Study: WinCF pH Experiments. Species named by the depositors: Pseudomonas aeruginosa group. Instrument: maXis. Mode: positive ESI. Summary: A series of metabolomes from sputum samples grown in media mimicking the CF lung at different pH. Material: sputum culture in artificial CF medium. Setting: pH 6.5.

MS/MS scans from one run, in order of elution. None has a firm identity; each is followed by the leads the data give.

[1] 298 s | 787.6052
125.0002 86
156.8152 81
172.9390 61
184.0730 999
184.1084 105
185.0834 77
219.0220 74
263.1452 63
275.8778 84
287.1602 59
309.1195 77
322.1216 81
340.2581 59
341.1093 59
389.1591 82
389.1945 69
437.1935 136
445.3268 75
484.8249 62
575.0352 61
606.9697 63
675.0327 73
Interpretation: Best ion formula, uncertain: C44H85NO8P+. What was isolated is the M+1 isotope of that ion.

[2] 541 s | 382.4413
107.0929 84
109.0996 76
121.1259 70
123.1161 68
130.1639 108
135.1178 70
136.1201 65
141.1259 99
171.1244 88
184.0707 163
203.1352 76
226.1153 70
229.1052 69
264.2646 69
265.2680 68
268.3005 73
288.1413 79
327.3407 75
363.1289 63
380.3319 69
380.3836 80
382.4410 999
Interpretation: Low-mass fragments fit 123.1161 C9H15+. No formula scored well. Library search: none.

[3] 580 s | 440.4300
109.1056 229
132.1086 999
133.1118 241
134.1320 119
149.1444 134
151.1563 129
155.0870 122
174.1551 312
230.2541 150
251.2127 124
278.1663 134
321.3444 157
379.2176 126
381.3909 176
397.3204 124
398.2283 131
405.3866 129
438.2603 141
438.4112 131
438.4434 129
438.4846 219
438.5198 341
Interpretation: No formula scored well. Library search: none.

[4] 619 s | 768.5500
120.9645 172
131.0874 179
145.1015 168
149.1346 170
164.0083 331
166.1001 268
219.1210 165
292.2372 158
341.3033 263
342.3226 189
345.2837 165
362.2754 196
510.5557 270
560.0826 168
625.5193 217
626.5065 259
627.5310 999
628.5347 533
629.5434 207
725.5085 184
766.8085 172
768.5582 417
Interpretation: Best ion formula, uncertain: C43H79NO8P+.

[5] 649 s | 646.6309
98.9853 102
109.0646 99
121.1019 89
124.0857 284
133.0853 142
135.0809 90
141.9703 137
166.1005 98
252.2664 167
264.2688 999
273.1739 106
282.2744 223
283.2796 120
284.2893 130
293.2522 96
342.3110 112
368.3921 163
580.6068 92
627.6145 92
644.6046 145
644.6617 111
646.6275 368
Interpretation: Low-mass fragments fit 135.0809 C9H11O+, 121.1019 C9H13+. No formula scored well. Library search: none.

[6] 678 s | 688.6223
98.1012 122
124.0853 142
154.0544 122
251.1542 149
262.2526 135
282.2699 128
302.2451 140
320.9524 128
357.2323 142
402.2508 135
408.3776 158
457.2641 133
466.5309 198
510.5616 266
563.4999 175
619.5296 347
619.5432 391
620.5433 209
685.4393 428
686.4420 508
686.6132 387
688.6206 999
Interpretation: Best ion formula, uncertain: C42H83NNaO4+. Another ion of the same compound would help confirm this.

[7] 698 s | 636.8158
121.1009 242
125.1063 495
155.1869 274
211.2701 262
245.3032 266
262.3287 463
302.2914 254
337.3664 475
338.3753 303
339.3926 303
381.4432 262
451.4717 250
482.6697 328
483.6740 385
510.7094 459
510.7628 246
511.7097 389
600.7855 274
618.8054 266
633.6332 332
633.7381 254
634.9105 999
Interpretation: Mass differences fit H2O to 618.8054. Low-mass fragments fit 121.1009 C9H13+. No formula scored well. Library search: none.

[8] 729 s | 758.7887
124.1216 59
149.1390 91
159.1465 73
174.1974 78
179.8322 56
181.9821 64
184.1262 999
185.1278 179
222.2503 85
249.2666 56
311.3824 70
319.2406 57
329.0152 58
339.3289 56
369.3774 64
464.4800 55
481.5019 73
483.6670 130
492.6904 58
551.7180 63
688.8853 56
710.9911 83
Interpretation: Low-mass fragments fit 174.1974 C9H24N3+, 149.1390 C5H17N4O+. No formula scored well. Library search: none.
